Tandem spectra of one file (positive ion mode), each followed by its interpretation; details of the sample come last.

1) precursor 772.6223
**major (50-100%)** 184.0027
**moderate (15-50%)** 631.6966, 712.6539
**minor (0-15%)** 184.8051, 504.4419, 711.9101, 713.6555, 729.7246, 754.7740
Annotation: Best ion formula, uncertain: C44H87NO7P+. This scan alone may not settle the call. Observed at 3789 s.

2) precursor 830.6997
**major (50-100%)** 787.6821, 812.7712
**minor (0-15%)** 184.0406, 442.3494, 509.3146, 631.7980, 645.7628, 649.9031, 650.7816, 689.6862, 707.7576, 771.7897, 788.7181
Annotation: Best ion formula, uncertain: C48H97NO7P+. Observed at 3769 s.

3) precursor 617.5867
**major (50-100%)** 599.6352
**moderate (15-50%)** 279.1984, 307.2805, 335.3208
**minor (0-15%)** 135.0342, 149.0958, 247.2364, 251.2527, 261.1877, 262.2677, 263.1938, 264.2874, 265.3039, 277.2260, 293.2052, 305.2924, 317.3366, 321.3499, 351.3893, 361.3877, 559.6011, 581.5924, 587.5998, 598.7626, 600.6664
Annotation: Best ion formula, uncertain: C41H77O3+. This scan alone may not settle the call. Some main peaks are unassigned, so the spectrum may be mixed. Observed at 3791 s.

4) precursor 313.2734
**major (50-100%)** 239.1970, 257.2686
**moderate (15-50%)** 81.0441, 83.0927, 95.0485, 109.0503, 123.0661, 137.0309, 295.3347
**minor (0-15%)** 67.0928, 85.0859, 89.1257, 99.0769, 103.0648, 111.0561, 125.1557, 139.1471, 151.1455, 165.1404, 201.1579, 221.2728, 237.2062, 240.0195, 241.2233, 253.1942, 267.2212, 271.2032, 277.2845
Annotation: Best ion formula, uncertain: C19H37O3+. This scan alone may not settle the call. Some main peaks are unassigned, so the spectrum may be mixed. Observed at 3793 s.

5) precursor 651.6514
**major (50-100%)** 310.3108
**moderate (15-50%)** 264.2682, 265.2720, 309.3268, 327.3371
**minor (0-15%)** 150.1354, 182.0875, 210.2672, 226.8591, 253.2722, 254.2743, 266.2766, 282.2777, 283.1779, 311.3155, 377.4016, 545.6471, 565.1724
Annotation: Likely inorganic or metal-containing ion. This scan alone may not settle the call. Observed at 3766 s.

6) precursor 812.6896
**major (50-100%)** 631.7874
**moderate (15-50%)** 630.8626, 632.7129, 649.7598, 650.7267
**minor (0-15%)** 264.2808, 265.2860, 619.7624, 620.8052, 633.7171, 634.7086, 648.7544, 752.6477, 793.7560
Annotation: Best ion formula, uncertain: C48H95NO6P+. Another ion of the same compound would help confirm this. Some main peaks are unassigned, so the spectrum may be mixed. Observed at 3768 s.

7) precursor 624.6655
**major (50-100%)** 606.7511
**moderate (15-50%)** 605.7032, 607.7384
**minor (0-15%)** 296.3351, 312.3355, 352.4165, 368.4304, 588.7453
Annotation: The ion is C41H86NO2+. This scan alone may not settle the call. Observed at 3779 s.

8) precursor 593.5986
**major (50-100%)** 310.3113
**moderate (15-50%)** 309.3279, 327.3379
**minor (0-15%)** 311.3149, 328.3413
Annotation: Likely CCCCCCCCCCCCCCCCCC(=O)NCCNC(=O)CCCCCCCCCCCCCCCCC or a close isomer (C38H76N2O2, [M+H]+). Observed at 3760 s.
Structure candidates for C38H76N2O2 [M+H]+, most likely first: CCCCCCCCCCCCCCCCCC(=O)NCCNC(=O)CCCCCCCCCCCCCCCCC, p=0.75 | other, p=0.25
Peak assignments: 309.3279 C20H41N2+ | 310.3113 C20H40NO+ | 327.3379 C20H43N2O+

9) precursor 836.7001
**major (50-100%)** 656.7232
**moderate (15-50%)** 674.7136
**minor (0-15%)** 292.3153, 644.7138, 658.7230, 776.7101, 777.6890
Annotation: The ion is C50H94NO8+. This scan alone may not settle the call. Observed at 3756 s.

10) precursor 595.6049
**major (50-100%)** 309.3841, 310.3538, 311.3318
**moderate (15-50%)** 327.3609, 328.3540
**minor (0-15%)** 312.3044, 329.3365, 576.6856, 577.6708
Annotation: Best ion formula, uncertain: C38H77N2O2+. The selected precursor is its M+2 isotope peak. Observed at 3769 s.

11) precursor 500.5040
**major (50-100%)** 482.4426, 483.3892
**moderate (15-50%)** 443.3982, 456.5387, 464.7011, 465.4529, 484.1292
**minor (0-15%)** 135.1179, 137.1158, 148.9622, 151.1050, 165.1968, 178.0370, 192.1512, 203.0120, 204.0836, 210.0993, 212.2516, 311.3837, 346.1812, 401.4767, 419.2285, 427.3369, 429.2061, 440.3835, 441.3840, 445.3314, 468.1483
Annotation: Best ion formula, uncertain: C31H66NO3+. This scan alone may not settle the call. Some main peaks are unassigned, so the spectrum may be mixed. Observed at 3762 s.

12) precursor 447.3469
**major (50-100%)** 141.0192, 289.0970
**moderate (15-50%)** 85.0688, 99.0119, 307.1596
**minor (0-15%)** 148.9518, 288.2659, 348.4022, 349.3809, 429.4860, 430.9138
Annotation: Best ion formula, uncertain: C28H47O4+. Some main peaks are unassigned, so the spectrum may be mixed. Observed at 3781 s.

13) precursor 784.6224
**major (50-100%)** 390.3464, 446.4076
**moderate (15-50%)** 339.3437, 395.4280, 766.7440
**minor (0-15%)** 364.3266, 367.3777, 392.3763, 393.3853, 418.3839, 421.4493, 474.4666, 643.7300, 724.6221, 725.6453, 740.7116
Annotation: The ion is C45H87NO7P+. This scan alone may not settle the call. Observed at 3798 s.

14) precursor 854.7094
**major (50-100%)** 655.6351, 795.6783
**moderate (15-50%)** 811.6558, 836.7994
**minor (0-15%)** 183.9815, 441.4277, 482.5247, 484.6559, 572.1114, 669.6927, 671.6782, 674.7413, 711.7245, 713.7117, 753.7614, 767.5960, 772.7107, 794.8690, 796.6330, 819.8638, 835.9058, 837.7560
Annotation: Best ion formula, uncertain: C50H96NO9+. Another ion of the same compound would help confirm this. Observed at 3754 s.

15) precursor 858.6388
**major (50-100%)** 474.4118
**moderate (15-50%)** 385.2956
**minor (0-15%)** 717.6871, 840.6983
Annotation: The ion is C51H89NO7P+. This scan alone may not settle the call. Observed at 3772 s.
Peak assignments: 474.4118 C34H52N+

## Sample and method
Organism or sample type: Homo sapiens
MS platform: LTQ Orbitrap Velos
Study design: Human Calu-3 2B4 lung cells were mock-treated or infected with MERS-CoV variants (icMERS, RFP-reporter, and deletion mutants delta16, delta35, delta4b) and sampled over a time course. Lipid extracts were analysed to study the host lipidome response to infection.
This injection: material: Calu-3 2B4 cells; treatment: mock infection; time: 12 hours; method: lipidomics, positive mode
Data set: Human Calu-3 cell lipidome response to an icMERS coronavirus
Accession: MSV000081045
